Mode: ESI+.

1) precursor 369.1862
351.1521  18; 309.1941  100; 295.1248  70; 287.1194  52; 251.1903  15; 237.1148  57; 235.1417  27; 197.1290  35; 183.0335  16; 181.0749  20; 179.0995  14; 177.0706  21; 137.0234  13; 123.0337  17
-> Tentative composition C17H30NaO7+. A better scan would help confirm this. Some main peaks are unassigned, so the spectrum may be mixed. Eluted at 3.8 min.

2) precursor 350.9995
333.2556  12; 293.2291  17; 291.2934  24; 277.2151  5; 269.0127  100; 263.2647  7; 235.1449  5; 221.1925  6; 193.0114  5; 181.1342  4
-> Reads as salt cluster ion (C8H12O8Na5+). A better scan would help confirm this. Eluted at 3.9 min.

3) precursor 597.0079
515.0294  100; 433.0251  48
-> Reads as salt cluster ion (C14H21O14Na8+). A better scan would help confirm this. Eluted at 3.9 min.

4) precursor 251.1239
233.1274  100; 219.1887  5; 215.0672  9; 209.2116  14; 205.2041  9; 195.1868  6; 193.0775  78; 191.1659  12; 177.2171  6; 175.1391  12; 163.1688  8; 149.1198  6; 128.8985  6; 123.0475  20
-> Tentative composition C12H20NaO4+. A better scan would help confirm this. Some main peaks are unassigned, so the spectrum may be mixed. Eluted at 3.9 min.

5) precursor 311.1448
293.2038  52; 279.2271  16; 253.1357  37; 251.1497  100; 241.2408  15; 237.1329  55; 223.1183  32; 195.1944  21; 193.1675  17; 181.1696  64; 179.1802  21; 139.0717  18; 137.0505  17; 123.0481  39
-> Tentative composition C14H24NaO6+. A better scan would help confirm this. Some main peaks are unassigned, so the spectrum may be mixed. Eluted at 3.9 min.

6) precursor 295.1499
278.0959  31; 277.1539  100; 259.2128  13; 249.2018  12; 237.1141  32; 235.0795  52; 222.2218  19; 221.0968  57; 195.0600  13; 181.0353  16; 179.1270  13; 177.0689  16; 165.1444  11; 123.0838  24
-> Tentative composition C14H24NaO5+. A better scan would help confirm this. Some main peaks are unassigned, so the spectrum may be mixed. Eluted at 3.9 min.

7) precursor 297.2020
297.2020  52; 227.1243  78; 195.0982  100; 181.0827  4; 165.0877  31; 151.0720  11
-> Candidate ion formulas, none certain: C15H30NaO4+ 0.24. Eluted at 3.9 min.

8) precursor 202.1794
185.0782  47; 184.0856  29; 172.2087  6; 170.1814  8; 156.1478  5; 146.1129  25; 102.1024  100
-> Ion formula C11H24NO2+; adduct and structure open. A better scan would help confirm this. Some main peaks are unassigned, so the spectrum may be mixed. Eluted at 4.1 min.

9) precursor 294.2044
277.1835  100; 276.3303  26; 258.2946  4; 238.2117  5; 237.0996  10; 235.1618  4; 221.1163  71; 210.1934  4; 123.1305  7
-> Tentative composition C17H28NO3+. Some main peaks are unassigned, so the spectrum may be mixed. Eluted at 4.1 min.

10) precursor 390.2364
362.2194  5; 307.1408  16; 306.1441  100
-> Likely formula C21H31N3O4 ([M+H]+, ion C21H32N3O4+). A better scan would help confirm this. Eluted at 4.2 min.
Fragment ions: 306.1441 C15H20N3O4+ loss of C6H12

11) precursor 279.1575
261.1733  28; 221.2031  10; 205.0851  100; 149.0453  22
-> Likely formula C16H22O4 ([M+H]+, ion C16H23O4+). A better scan would help confirm this. Eluted at 4.3 min.
Fragment ions: 205.0851 C12H13O3+ loss of C4H10O
Possible structures for C16H22O4 [M+H]+ (probability): Dibutyl phthalate, CCCCOC(=O)c1ccccc1C(=O)OCCCC: 0.23 | Octyl hydrogen phthalate, CCCCCCCCOC(=O)c1ccccc1C(=O)O: 0.03 | Diisobutyl phthalate, CC(C)COC(=O)c1ccccc1C(=O)OCC(C)C: 0.03 | Butyl isobutyl phthalate, CCCCOC(=O)c1ccccc1C(=O)OCC(C)C: 0.03 | not listed: 0.68

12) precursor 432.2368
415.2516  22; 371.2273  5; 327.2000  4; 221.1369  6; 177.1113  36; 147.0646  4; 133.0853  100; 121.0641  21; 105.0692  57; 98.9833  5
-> Candidate ion formulas, none certain: C24H34NO6+ 0.23. Small ions: 133.0853 C6H13O3+, 121.0641 C8H9O+, 105.0692 C8H9+. Eluted at 4.3 min.

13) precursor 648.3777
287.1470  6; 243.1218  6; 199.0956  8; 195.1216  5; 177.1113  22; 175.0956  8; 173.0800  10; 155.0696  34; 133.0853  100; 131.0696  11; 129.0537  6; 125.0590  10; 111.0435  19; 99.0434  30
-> Likely formula C28H54O15 ([M+NH4]+, ion C28H58NO15+). Eluted at 4.4 min.
Fragment ions: 99.0434 C5H7O2+ | 111.0435 C6H7O2+ | 125.0590 C7H9O2+ | 129.0537 C6H9O3+ | 131.0696 C6H11O3+ | 133.0853 C6H13O3+ | 155.0696 C8H11O3+ | 173.0800 C8H13O4+ | 175.0956 C8H15O4+ | 177.1113 C8H17O4+ | 195.1216 C8H19O5+ | 199.0956 C10H15O4+ | 243.1218 C12H19O5+ | 287.1470 C14H23O6+

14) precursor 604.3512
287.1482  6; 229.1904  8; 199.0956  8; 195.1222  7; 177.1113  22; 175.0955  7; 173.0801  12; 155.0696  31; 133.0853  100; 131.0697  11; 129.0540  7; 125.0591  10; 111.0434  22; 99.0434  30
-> Likely formula C26H50O14 ([M+NH4]+, ion C26H54NO14+). Eluted at 4.4 min.
Fragment ions: 99.0434 C5H7O2+ | 111.0434 C6H7O2+ | 125.0591 C7H9O2+ | 129.0540 C6H9O3+ | 131.0697 C6H11O3+ | 133.0853 C6H13O3+ | 155.0696 C8H11O3+ | 173.0801 C8H13O4+ | 175.0955 C8H15O4+ | 177.1113 C8H17O4+ | 195.1222 C8H19O5+ | 199.0956 C10H15O4+ | 287.1482 C14H23O6+

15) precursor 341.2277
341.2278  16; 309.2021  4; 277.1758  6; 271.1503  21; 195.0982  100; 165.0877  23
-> Candidate ion formulas, none certain: C17H34NaO5+ 0.26. Eluted at 4.5 min.

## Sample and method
Organism: Homo sapiens
Mass spectrometer: LTQ Orbitrap Velos
Study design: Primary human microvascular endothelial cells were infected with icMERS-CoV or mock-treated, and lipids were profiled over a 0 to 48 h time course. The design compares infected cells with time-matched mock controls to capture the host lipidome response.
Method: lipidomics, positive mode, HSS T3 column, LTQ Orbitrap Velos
Treatment: mock infection
Time: 12 h
Extract: MPLEx chloroform phase (lipids)
Material: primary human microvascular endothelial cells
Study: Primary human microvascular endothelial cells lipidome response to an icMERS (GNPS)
Keywords: omics, lipidomics, MERS-CoV
